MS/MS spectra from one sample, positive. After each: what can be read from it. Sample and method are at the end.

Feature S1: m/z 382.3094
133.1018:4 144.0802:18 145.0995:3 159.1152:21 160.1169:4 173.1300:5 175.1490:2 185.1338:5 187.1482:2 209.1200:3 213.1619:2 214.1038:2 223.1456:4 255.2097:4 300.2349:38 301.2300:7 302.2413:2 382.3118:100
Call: Ion formula probably C26H40NO+. A better scan would help confirm this. tR 454 s.

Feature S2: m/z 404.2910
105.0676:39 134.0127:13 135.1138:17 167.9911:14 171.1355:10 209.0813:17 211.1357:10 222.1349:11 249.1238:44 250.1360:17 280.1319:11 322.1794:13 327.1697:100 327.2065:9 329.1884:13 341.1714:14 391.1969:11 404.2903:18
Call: Ion formula probably C26H39NNaO+. This ion alone may not settle the call. Much of the strong signal is not assigned to this ion. tR 454 s.

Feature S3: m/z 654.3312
147.0766:3 239.0454:3 337.0235:15 338.0353:6 393.0869:22[C15H23O8P2+] 394.0934:6 469.1200:8[C21H27O8P2+ loss of C12H27N] 525.1786:37[C25H35O8P2+ loss of C8H19N] 526.1830:7 581.2435:100[C29H43O8P2+ loss of C4H11N] 582.2452:32 583.2552:4[C29H45O8P2+ loss of C4H9N] 637.3048:65[C33H51O8P2+ loss of NH3] 638.3084:25 639.3150:7
Call: Ion formula probably C33H54NO8P2+. This spectrum alone may not be enough to confirm it. tR 456 s.
Ranked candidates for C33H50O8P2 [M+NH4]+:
- CC(C)(C)c1ccc(OP2(=O)OCC3(CO2)COP(=O)(Oc2ccc(C(C)(C)C)cc2C(C)(C)C)OC3)c(C(C)(C)C)c1 0.30
- something else 0.70

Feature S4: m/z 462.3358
111.0740:12 161.0955:11[C11H13O+] 163.1009:7 191.1183:11 191.1423:100[C13H19O+] 192.1407:26 217.1512:10 239.1424:79[C17H19O+] 240.1502:7 241.1520:7 247.2019:20 295.2075:33[C21H27O+ loss of C10H17NO] 301.0036:9 311.1983:11[C21H27O2+ loss of C10H17N] 327.0682:6 367.2488:8 379.2035:7 403.2816:11
Call: C31H44NO2+; most likely C31H40O2 as [M+NH4]+. No structure assigned. tR 458 s.

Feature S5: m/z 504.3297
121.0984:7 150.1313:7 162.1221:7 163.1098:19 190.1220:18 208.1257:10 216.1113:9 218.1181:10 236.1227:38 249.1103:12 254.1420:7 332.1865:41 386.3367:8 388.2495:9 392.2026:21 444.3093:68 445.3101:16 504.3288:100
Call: Mass differences fit C2H4O2 to 444.3093. Low-mass fragments fit 162.1221 C6H16N3O2+. No confident formula. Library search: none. tR 458 s.

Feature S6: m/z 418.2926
105.0725:19 141.0553:15[C7H9O3+] 147.1169:10[C11H15+] 167.9941:15 175.1091:13[C10H16NaO+] 182.0643:13 197.0965:30[C14H13O+] 199.0802:16 200.1209:10 252.1971:19[C15H26NO2+ loss of C8H15NaO2] 253.1631:11 260.0558:10 286.0384:15 306.1682:45[C15H25NNaO4+ loss of C8H16] 316.0817:17 364.0802:17 365.0837:11 418.2920:100[C23H41NNaO4+ (precursor)]
Call: Ion formula probably C23H41NNaO4+. This ion alone may not settle the call. tR 459 s.

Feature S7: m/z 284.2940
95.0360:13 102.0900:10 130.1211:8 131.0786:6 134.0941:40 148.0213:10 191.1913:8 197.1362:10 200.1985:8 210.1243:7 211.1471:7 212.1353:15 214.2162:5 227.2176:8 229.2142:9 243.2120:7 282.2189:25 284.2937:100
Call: Ion formula probably C18H38NO+. tR 459 s.

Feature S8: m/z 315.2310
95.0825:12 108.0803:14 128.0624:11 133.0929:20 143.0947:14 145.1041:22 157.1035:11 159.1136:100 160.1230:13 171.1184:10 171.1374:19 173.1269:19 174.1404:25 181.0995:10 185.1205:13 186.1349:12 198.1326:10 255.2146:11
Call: Ion formula probably C21H31O2+. Much of the strong signal is not assigned to this ion. tR 459 s.

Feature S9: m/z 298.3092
97.1032:4 102.0885:5 110.1064:3 115.1086:3 116.1049:8 130.0726:4 172.1694:4[C10H22NO+ loss of C9H18] 186.1965:3 242.2477:100[C15H32NO+ loss of C4H8] 243.2509:16 244.2525:4 298.3088:65[C19H40NO+ (precursor)]
Call: C19H40NO+; most likely C19H39NO as [M+H]+. No structure assigned. A better scan would help confirm this. tR 462 s.

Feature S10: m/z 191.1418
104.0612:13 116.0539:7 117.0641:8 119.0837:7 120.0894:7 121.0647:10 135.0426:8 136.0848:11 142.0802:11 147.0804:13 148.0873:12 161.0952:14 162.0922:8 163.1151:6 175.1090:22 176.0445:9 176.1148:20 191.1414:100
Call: Ion formula probably C13H19O+. A better scan would help confirm this. tR 462 s.

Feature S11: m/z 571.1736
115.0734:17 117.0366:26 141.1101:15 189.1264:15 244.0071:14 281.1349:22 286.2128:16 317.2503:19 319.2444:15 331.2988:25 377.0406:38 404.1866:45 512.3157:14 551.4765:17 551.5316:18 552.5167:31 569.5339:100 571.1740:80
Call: Ion formula probably C27H36N2NaO4S3+. This ion alone may not settle the call. tR 464 s.

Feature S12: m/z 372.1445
109.0624:4 121.0664:5 121.0987:4 149.0969:25[C10H13O+] 150.0982:4 166.9854:12 167.9927:8 191.1410:5 260.0209:39[C7H11NNaO6S+ loss of C8H16] 261.0269:5 316.0831:100[C11H19NNaO6S+ loss of C4H8] 317.0885:13 318.0836:11 372.1483:38[C15H27NNaO6S+ (precursor)]
Call: Ion formula probably C15H27NNaO6S+. tR 471 s.

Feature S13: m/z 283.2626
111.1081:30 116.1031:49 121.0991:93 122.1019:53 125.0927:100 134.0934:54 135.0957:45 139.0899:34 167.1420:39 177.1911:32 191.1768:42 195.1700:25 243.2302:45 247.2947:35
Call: Ion formula probably C18H35O2+. Much of the strong signal is not assigned to this ion. tR 471 s.

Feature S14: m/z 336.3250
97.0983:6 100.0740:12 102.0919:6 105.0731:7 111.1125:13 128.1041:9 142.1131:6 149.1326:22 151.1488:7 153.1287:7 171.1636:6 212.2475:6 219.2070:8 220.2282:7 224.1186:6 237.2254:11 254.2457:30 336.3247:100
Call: Ion formula probably C22H42NO+. A better scan would help confirm this. tR 474 s.

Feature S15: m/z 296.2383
118.0775:14 134.0962:50[C9H12N+ loss of C12H18] 135.0948:14 148.1127:15[C10H14N+ loss of C11H16] 162.1268:28[C11H16N+ loss of C10H14] 176.1476:8 180.0763:8 186.1615:9 190.1648:10 210.1302:23 211.1350:34 224.1482:12 225.1476:17 227.1562:8 229.1423:11 239.1674:11 296.2365:100[C21H30N+ (precursor)]
Call: C21H30N+; most likely C21H29N as [M+H]+. No structure assigned. A better scan would help confirm this. tR 478 s.

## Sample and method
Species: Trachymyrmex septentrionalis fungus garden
Acquired on: maXis
Method: C18 UHPLC, maXis Q-TOF ESI
Material: fungus garden
Extract: DCM:MeOH 2:1
Dataset: 20180213 NSF FGA metadata MassIVE
Accession: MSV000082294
